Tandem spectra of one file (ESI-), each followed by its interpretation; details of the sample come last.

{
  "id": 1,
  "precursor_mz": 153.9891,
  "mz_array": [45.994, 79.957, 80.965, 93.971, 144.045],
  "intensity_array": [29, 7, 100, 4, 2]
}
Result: Reads as inorganic or metal-containing ion. RT = 0.6 min

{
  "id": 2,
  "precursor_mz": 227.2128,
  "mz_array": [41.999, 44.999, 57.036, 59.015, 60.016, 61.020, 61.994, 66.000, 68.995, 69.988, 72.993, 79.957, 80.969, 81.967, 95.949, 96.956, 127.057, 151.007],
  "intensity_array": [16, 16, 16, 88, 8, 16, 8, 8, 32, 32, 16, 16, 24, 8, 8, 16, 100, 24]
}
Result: By mass alone: 57.036 C3H5O-. RT = 0.6 min

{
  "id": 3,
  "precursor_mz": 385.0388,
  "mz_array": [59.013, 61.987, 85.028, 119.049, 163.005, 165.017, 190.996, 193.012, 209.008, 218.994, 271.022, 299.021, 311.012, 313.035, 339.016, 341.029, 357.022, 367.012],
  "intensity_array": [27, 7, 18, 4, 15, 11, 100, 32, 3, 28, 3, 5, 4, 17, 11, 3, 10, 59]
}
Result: Formula candidates: C9H14N4O11P- 0.09. By mass alone: 59.013 C2H3O2-. RT = 0.6 min

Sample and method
Sample origin: Haliotis discus hannai
Mass spectrometer: ABI Sciex 5600 TripleTOF
Run details: acclimation: 30 °C for 62 days; treatment: 31 °C acute heat for 3 hours; method: negative ion mode, HILIC; material: hepatopancreas; heat exposure: group H exposure to 31°C for 3hours; chromatography: HILIC; Acquity UPLC BEH Amide (100 x 2.1mm, 1.7µm)
Study: Metabolomics Adaptation of Juvenile Pacific Abalone Haliotis discus hannai to Heat Stress
